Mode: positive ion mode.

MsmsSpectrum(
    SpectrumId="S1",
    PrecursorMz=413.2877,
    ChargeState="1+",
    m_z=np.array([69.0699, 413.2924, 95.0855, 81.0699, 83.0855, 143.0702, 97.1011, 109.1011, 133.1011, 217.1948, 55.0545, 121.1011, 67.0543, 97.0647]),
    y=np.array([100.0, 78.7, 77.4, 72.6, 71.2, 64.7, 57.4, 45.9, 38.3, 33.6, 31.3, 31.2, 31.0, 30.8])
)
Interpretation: Fragments with one fitting formula: 143.0702 C7H11O3+, 133.1011 C10H13+, 121.1011 C9H13+, 109.1011 C8H13+, 97.1011 C7H13+, 97.0647 C6H9O+, 95.0855 C7H11+, 83.0855 C6H11+, 81.0699 C6H9+, 69.0699 C5H9+, 67.0543 C5H7+, 55.0545 C4H7+. Observed at 6.3 min.

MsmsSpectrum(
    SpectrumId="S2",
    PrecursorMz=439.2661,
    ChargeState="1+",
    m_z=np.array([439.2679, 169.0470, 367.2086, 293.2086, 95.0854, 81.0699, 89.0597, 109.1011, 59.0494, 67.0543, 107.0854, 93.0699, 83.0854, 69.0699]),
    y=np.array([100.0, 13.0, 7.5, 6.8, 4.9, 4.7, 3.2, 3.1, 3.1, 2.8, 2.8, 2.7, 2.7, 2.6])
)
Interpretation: Mass differences fit C6H10O4 to 293.2086. Fragments with one fitting formula: 109.1011 C8H13+, 107.0854 C8H11+, 95.0854 C7H11+, 93.0699 C7H9+, 89.0597 C4H9O2+, 83.0854 C6H11+, 81.0699 C6H9+, 69.0699 C5H9+, 67.0543 C5H7+, 59.0494 C3H7O+. Possible markers: 89.0597 (polyethylene glycol unit). Observed at 6.1 min.

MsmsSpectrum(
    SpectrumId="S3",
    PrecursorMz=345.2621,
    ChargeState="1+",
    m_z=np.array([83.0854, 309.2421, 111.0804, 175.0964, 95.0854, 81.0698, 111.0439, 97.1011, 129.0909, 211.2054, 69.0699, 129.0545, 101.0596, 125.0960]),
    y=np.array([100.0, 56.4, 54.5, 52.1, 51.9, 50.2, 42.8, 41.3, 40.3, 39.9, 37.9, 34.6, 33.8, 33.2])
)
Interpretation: Mass differences fit 2 H2O to 309.2421. Fragments with one fitting formula: 129.0909 C7H13O2+, 129.0545 C6H9O3+, 125.0960 C8H13O+, 111.0804 C7H11O+, 111.0439 C6H7O2+, 101.0596 C5H9O2+, 97.1011 C7H13+, 95.0854 C7H11+, 83.0854 C6H11+, 81.0698 C6H9+, 69.0699 C5H9+. Observed at 6.0 min.

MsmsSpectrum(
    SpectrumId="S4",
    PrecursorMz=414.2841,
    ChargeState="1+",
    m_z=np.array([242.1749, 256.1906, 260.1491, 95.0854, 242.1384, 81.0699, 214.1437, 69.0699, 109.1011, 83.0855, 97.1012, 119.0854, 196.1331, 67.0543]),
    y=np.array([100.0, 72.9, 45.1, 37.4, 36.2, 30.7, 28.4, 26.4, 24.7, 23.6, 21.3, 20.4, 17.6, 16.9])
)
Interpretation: Tentative composition C22H40NO6+. Observed at 6.2 min.
Peak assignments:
- 67.0543 C5H7+
- 69.0699 C5H9+
- 81.0699 C6H9+
- 83.0855 C6H11+
- 95.0854 C7H11+
- 97.1012 C7H13+
- 109.1011 C8H13+
- 119.0854 C9H11+
- 196.1331 C11H18NO2+
- 214.1437 C11H20NO3+
- 242.1384 C12H20NO4+
- 242.1749 C13H24NO3+
- 256.1906 C14H26NO3+
- 260.1491 C12H22NO5+

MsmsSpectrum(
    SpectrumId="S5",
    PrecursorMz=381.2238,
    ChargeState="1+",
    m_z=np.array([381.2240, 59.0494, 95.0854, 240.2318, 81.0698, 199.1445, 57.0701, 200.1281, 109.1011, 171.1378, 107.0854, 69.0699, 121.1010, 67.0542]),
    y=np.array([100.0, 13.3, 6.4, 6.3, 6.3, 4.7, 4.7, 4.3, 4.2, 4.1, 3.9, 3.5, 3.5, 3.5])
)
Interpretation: Fragments with one fitting formula: 171.1378 C10H19O2+, 121.1010 C9H13+, 109.1011 C8H13+, 107.0854 C8H11+, 95.0854 C7H11+, 81.0698 C6H9+, 69.0699 C5H9+, 67.0542 C5H7+, 59.0494 C3H7O+, 57.0701 C4H9+. Observed at 6.0 min.

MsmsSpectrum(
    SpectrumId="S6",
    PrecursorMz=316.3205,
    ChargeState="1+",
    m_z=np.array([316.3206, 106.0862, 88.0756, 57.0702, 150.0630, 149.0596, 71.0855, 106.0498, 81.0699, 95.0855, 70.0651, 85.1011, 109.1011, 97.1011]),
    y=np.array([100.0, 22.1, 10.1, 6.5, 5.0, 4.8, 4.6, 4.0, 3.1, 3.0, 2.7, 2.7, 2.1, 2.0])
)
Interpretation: Tentative composition C19H42NO2+. Observed at 6.2 min.
Peak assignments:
- 57.0702 C4H9+
- 70.0651 C4H8N+
- 71.0855 C5H11+
- 81.0699 C6H9+
- 85.1011 C6H13+
- 88.0756 C4H10NO+
- 95.0855 C7H11+
- 97.1011 C7H13+
- 106.0862 C4H12NO2+
- 109.1011 C8H13+
- 316.3206 C19H42NO2+ (precursor)
Possible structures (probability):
- Methyl stearate, CCCCCCCCCCCCCCCCCC(=O)OC as [M+NH4]+ (0.25)
- FA 19:0, CCCCCCCCCCCCCCCCCCC(=O)O as [M+NH4]+ (0.17)
- 2-[2-hydroxyethyl(pentadecyl)amino]ethanol, CCCCCCCCCCCCCCCN(CCO)CCO as [M+H]+ (0.08)
- not listed (0.50)

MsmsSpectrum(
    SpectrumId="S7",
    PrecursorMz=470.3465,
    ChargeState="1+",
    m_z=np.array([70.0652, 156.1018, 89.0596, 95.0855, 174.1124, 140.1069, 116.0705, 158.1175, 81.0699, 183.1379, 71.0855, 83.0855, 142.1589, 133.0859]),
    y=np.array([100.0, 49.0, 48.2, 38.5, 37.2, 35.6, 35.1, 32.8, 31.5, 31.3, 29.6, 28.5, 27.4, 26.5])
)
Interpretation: Tentative composition C26H48NO6+. Observed at 6.1 min.
Peak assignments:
- 70.0652 C4H8N+
- 71.0855 C5H11+
- 81.0699 C6H9+
- 83.0855 C6H11+
- 95.0855 C7H11+
- 116.0705 C5H10NO2+
- 140.1069 C8H14NO+
- 142.1589 C9H20N+
- 156.1018 C8H14NO2+
- 158.1175 C8H16NO2+
- 174.1124 C8H16NO3+
- 183.1379 C11H19O2+

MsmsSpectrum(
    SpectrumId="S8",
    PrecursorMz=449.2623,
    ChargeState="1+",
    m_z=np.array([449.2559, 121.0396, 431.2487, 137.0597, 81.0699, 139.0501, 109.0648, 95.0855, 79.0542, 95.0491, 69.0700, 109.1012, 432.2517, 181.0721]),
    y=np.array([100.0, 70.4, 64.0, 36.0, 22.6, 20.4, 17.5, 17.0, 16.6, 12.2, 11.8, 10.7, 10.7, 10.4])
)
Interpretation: Fragments with one fitting formula: 139.0501 C6H7N2O2+, 109.1012 C8H13+, 109.0648 C7H9O+, 95.0855 C7H11+, 95.0491 C6H7O+, 81.0699 C6H9+, 79.0542 C6H7+, 69.0700 C5H9+. Observed at 6.0 min.

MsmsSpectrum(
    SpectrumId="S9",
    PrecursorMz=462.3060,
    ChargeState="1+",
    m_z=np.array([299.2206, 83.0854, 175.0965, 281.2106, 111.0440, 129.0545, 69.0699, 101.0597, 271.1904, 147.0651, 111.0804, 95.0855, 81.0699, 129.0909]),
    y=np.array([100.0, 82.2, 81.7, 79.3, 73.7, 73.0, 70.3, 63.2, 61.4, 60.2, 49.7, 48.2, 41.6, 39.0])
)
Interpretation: Tentative composition C23H44NO8+. Observed at 6.1 min.
Peak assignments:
- 69.0699 C5H9+
- 81.0699 C6H9+
- 83.0854 C6H11+
- 95.0855 C7H11+
- 101.0597 C5H9O2+
- 111.0440 C6H7O2+
- 111.0804 C7H11O+
- 129.0545 C6H9O3+
- 129.0909 C7H13O2+
- 147.0651 C6H11O4+
- 175.0965 C8H15O4+
- 271.1904 C15H27O4+
- 281.2106 C17H29O3+
- 299.2206 C17H31O4+

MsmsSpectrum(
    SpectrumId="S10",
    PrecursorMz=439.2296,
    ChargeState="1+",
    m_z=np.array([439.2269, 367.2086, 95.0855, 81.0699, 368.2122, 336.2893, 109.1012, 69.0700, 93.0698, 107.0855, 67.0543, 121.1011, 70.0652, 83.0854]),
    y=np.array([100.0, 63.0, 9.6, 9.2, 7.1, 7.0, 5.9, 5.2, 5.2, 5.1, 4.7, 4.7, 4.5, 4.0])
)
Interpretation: Fragments with one fitting formula: 121.1011 C9H13+, 109.1012 C8H13+, 107.0855 C8H11+, 95.0855 C7H11+, 93.0698 C7H9+, 83.0854 C6H11+, 81.0699 C6H9+, 70.0652 C4H8N+, 69.0700 C5H9+, 67.0543 C5H7+. Candidate ion formulas, none certain: C27H35O3S+ 0.25; C21H36NaO8+ 0.16. Observed at 6.0 min.

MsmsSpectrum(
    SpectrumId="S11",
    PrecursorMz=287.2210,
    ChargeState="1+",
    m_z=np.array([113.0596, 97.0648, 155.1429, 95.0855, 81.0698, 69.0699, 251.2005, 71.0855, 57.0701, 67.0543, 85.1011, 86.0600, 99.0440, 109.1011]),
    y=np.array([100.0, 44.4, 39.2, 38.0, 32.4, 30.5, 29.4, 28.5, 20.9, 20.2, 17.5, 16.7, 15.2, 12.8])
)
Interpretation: C16H31O4+; most likely C16H30O4 as [M+H]+. No structure assigned. Observed at 6.0 min.
Peak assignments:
- 57.0701 C4H9+
- 67.0543 C5H7+
- 69.0699 C5H9+
- 71.0855 C5H11+
- 81.0698 C6H9+
- 85.1011 C6H13+
- 95.0855 C7H11+
- 97.0648 C6H9O+
- 99.0440 C5H7O2+
- 109.1011 C8H13+
- 113.0596 C6H9O2+
- 155.1429 C10H19O+
- 251.2005 C16H27O2+

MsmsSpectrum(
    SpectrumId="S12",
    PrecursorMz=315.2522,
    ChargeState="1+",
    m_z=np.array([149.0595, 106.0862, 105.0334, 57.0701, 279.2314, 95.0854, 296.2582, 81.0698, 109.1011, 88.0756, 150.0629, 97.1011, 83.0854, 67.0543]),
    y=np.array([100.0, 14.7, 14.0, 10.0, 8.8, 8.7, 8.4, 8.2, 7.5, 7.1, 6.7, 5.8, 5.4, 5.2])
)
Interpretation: C18H35O4+; most likely C18H34O4 as [M+H]+. No structure assigned. Observed at 6.2 min.

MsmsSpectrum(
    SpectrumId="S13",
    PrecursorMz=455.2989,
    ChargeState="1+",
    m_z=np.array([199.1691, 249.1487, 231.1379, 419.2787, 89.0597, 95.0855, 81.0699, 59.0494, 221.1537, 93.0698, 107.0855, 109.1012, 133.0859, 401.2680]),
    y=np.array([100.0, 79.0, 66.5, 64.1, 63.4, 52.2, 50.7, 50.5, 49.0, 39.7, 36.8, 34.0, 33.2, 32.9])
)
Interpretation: Mass differences fit 2 H2O to 419.2787, 3 H2O to 401.2680. Fragments with one fitting formula: 133.0859 C6H13O3+, 109.1012 C8H13+, 107.0855 C8H11+, 95.0855 C7H11+, 93.0698 C7H9+, 89.0597 C4H9O2+, 81.0699 C6H9+, 59.0494 C3H7O+. Possible markers: 133.0859 (polyethylene glycol unit), 89.0597 (polyethylene glycol unit). Observed at 6.2 min.

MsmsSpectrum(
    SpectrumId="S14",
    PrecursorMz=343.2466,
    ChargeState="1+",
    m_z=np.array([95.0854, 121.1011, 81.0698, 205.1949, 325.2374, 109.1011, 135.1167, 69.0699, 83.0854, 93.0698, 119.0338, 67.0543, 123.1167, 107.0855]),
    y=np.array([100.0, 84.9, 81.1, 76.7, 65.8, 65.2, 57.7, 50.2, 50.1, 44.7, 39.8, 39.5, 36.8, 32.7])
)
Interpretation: Fragments with one fitting formula: 135.1167 C10H15+, 123.1167 C9H15+, 121.1011 C9H13+, 119.0338 C4H7O4+, 109.1011 C8H13+, 107.0855 C8H11+, 95.0854 C7H11+, 93.0698 C7H9+, 83.0854 C6H11+, 81.0698 C6H9+, 69.0699 C5H9+, 67.0543 C5H7+. Observed at 6.2 min.

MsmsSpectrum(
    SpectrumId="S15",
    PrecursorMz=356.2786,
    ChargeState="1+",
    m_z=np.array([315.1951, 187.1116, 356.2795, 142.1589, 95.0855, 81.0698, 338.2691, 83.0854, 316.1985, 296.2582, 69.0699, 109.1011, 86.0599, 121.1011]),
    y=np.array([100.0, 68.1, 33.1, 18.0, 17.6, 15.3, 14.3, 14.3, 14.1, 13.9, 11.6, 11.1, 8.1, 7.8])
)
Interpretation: Tentative composition C20H38NO4+. This scan alone may not settle the call. Observed at 6.2 min.
Peak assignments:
- 69.0699 C5H9+
- 81.0698 C6H9+
- 83.0854 C6H11+
- 86.0599 C4H8NO+
- 95.0855 C7H11+
- 109.1011 C8H13+
- 121.1011 C9H13+
- 142.1589 C9H20N+
- 187.1116 C13H15O+
- 296.2582 C18H34NO2+
- 338.2691 C20H36NO3+
- 356.2795 C20H38NO4+ (precursor)

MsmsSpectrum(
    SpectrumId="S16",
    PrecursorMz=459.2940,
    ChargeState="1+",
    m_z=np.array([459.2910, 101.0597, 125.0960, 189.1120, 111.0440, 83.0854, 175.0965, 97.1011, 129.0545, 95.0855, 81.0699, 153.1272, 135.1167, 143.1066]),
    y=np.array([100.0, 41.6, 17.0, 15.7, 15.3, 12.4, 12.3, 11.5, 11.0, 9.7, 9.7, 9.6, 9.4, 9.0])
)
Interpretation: Candidate ion formulas, none certain: C24H43O8+ 0.75. If right, neutral C24H42O8, [M+H]+. If C24H43O8+: fragments: 189.1120 C9H17O4+, 175.0965 C8H15O4+, 153.1272 C10H17O+, 143.1066 C8H15O2+, 135.1167 C10H15+, 129.0545 C6H9O3+, 125.0960 C8H13O+, 111.0440 C6H7O2+, 101.0597 C5H9O2+, 97.1011 C7H13+, 95.0855 C7H11+, 83.0854 C6H11+, 81.0699 C6H9+. Observed at 6.2 min.

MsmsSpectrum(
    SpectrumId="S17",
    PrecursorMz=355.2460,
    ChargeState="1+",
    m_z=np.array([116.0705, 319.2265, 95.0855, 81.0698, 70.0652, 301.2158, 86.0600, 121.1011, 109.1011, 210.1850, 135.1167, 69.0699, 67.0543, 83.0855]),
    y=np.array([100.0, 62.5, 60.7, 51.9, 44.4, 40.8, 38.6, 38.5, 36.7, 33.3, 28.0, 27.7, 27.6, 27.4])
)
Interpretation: Fragments with one fitting formula: 135.1167 C10H15+, 121.1011 C9H13+, 116.0705 C5H10NO2+, 109.1011 C8H13+, 95.0855 C7H11+, 86.0600 C4H8NO+, 83.0855 C6H11+, 81.0698 C6H9+, 70.0652 C4H8N+, 69.0699 C5H9+, 67.0543 C5H7+. Possible markers: 70.0652 (proline immonium). Observed at 5.9 min.

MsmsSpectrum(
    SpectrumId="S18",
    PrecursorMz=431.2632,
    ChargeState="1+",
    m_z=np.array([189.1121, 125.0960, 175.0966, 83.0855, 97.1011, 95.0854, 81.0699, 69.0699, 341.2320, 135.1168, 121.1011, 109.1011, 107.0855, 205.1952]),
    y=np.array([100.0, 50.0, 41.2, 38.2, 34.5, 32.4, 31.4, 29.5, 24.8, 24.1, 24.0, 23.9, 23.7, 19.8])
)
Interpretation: Tentative composition C22H39O8+. Observed at 6.2 min.
Peak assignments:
- 69.0699 C5H9+
- 81.0699 C6H9+
- 83.0855 C6H11+
- 95.0854 C7H11+
- 97.1011 C7H13+
- 107.0855 C8H11+
- 109.1011 C8H13+
- 121.1011 C9H13+
- 125.0960 C8H13O+
- 135.1168 C10H15+
- 175.0966 C8H15O4+
- 189.1121 C9H17O4+
- 205.1952 C15H25+
- 341.2320 C19H33O5+

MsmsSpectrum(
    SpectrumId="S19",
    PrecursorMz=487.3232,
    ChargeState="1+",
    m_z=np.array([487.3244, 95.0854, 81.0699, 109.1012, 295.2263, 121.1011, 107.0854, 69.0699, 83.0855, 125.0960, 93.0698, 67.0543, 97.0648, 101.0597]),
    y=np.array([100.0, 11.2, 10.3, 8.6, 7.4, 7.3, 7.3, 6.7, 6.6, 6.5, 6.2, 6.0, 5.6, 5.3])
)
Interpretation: Fragments with one fitting formula: 125.0960 C8H13O+, 121.1011 C9H13+, 109.1012 C8H13+, 107.0854 C8H11+, 101.0597 C5H9O2+, 97.0648 C6H9O+, 95.0854 C7H11+, 93.0698 C7H9+, 83.0855 C6H11+, 81.0699 C6H9+, 69.0699 C5H9+, 67.0543 C5H7+. Observed at 5.9 min.

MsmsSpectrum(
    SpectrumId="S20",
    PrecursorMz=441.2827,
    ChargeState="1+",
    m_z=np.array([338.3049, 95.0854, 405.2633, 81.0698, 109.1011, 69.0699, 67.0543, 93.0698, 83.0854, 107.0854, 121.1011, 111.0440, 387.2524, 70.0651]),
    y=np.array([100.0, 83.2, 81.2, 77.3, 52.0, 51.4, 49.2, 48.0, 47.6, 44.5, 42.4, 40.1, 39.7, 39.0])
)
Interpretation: Mass differences fit 3 H2O to 387.2524. Fragments with one fitting formula: 121.1011 C9H13+, 111.0440 C6H7O2+, 109.1011 C8H13+, 107.0854 C8H11+, 95.0854 C7H11+, 93.0698 C7H9+, 83.0854 C6H11+, 81.0698 C6H9+, 70.0651 C4H8N+, 69.0699 C5H9+, 67.0543 C5H7+. Possible markers: 70.0651 (proline immonium). Observed at 5.9 min.

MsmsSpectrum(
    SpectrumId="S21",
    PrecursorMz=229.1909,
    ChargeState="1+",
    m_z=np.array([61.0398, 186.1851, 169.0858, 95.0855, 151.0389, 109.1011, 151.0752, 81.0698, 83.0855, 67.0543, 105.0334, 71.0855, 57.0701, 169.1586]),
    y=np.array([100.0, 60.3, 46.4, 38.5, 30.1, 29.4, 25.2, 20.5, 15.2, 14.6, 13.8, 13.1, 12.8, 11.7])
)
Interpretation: Tentative composition C12H25N2O2+. Observed at 6.1 min.
Peak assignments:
- 57.0701 C4H9+
- 67.0543 C5H7+
- 71.0855 C5H11+
- 81.0698 C6H9+
- 83.0855 C6H11+
- 95.0855 C7H11+
- 105.0334 C7H5O+
- 109.1011 C8H13+
- 169.1586 C11H21O+
- 186.1851 C11H24NO+
Possible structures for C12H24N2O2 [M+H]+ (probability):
- N-carbamoylundecanamide, CCCCCCCCCCC(=O)NC(N)=O (0.10)
- not listed (0.90)

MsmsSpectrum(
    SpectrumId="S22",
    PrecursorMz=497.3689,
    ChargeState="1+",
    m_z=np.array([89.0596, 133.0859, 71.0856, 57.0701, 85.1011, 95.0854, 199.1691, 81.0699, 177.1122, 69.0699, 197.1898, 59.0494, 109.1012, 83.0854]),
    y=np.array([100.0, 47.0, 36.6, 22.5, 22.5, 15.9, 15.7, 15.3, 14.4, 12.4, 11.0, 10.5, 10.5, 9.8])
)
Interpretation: Ion formula C25H53O9+; adduct and structure open. Class: Organooxygen compounds. This scan alone may not settle the call. Observed at 6.2 min.
Peak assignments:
- 57.0701 C4H9+
- 59.0494 C3H7O+
- 69.0699 C5H9+
- 71.0856 C5H11+
- 81.0699 C6H9+
- 83.0854 C6H11+
- 85.1011 C6H13+
- 89.0596 C4H9O2+
- 95.0854 C7H11+
- 109.1012 C8H13+
- 133.0859 C6H13O3+
- 177.1122 C8H17O4+
- 197.1898 C13H25O+
- 199.1691 C12H23O2+

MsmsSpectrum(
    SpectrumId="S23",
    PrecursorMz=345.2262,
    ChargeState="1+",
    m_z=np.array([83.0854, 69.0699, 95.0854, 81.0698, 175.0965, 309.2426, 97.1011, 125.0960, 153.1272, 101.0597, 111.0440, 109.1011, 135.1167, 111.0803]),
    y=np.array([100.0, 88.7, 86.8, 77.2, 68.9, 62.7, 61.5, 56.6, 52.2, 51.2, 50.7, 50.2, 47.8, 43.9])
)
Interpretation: Fragments with one fitting formula: 153.1272 C10H17O+, 135.1167 C10H15+, 125.0960 C8H13O+, 111.0803 C7H11O+, 111.0440 C6H7O2+, 109.1011 C8H13+, 101.0597 C5H9O2+, 97.1011 C7H13+, 95.0854 C7H11+, 83.0854 C6H11+, 81.0698 C6H9+, 69.0699 C5H9+. Observed at 6.0 min.

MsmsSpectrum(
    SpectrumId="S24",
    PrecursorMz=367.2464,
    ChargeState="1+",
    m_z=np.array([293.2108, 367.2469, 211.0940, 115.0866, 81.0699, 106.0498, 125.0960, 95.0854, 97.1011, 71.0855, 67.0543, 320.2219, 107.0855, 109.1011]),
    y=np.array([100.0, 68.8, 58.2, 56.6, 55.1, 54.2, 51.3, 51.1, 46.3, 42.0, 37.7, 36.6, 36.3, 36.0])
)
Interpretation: Fragments with one fitting formula: 125.0960 C8H13O+, 115.0866 C5H11N2O+, 109.1011 C8H13+, 107.0855 C8H11+, 106.0498 C3H8NO3+, 97.1011 C7H13+, 95.0854 C7H11+, 81.0699 C6H9+, 71.0855 C5H11+, 67.0543 C5H7+. Observed at 5.9 min.

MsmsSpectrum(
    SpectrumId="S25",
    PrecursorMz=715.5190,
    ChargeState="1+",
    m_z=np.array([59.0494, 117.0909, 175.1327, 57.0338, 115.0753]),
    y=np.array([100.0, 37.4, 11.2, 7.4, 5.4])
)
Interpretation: Likely PPG (12), CC(O)COC(C)COC(C)COC(C)COC(C)COC(C)COC(C)COC(C)COC(C)COC(C)COC(C)COC(C)CO or a close isomer (C36H74O13, [M+H]+). Class: Organooxygen compounds. Observed at 6.1 min.
Peak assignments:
- 57.0338 C3H5O+
- 59.0494 C3H7O+
- 115.0753 C6H11O2+
- 117.0909 C6H13O2+
- 175.1327 C9H19O3+
Possible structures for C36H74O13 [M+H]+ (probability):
- PPG (12), CC(O)COC(C)COC(C)COC(C)COC(C)COC(C)COC(C)COC(C)COC(C)COC(C)COC(C)COC(C)CO (0.44)
- not listed (0.56)

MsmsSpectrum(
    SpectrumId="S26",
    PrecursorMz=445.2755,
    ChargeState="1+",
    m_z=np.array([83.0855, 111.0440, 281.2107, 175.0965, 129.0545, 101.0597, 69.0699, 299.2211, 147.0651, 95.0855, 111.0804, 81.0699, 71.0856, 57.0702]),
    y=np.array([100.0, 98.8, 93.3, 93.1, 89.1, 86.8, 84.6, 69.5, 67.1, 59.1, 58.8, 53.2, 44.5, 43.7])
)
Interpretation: Fragments with one fitting formula: 147.0651 C6H11O4+, 129.0545 C6H9O3+, 111.0804 C7H11O+, 111.0440 C6H7O2+, 101.0597 C5H9O2+, 95.0855 C7H11+, 83.0855 C6H11+, 81.0699 C6H9+, 71.0856 C5H11+, 69.0699 C5H9+, 57.0702 C4H9+. Observed at 6.1 min.

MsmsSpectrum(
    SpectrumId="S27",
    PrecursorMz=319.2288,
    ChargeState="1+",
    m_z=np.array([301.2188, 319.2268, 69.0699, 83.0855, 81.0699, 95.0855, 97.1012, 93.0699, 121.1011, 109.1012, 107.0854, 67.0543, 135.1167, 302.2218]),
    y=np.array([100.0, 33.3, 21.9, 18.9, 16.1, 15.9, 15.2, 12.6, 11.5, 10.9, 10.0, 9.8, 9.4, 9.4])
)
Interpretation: Tentative composition C20H31O3+. Observed at 5.9 min.
Peak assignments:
- 67.0543 C5H7+
- 69.0699 C5H9+
- 81.0699 C6H9+
- 83.0855 C6H11+
- 93.0699 C7H9+
- 95.0855 C7H11+
- 97.1012 C7H13+
- 107.0854 C8H11+
- 109.1012 C8H13+
- 121.1011 C9H13+
- 135.1167 C10H15+
- 319.2268 C20H31O3+ (precursor)

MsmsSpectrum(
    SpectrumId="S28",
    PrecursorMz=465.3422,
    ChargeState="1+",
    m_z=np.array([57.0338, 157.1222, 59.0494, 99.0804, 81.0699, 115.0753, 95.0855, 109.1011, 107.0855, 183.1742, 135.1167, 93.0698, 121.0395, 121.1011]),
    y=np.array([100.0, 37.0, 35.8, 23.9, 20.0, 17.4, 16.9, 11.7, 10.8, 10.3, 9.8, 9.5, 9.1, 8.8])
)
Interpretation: Tentative composition C24H49O8+. Another ion of the same compound would help confirm this. Observed at 5.9 min.
Peak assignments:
- 57.0338 C3H5O+
- 59.0494 C3H7O+
- 81.0699 C6H9+
- 93.0698 C7H9+
- 95.0855 C7H11+
- 99.0804 C6H11O+
- 107.0855 C8H11+
- 109.1011 C8H13+
- 115.0753 C6H11O2+
- 121.1011 C9H13+
- 135.1167 C10H15+
- 157.1222 C9H17O2+
- 183.1742 C12H23O+

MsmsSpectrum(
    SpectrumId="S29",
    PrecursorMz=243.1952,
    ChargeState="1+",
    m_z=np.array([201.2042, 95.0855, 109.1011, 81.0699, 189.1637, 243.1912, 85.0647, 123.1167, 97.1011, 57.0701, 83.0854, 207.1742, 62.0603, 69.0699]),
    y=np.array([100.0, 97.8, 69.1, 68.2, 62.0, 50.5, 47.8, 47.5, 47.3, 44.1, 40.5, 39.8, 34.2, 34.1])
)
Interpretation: Mass differences fit 2 H2O to 207.1742, 3 H2O to 189.1637. Fragments with one fitting formula: 123.1167 C9H15+, 109.1011 C8H13+, 97.1011 C7H13+, 95.0855 C7H11+, 85.0647 C5H9O+, 83.0854 C6H11+, 81.0699 C6H9+, 69.0699 C5H9+, 57.0701 C4H9+. Observed at 6.2 min.

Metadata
Source given for the study: built environment
Acquired on: Q Exactive
Sample: material: metal surface swab; extract: 50% ethanol; setting: research building; method: C18 positive ESI Q Exactive Plus; surface location: door_handle_lab
Study: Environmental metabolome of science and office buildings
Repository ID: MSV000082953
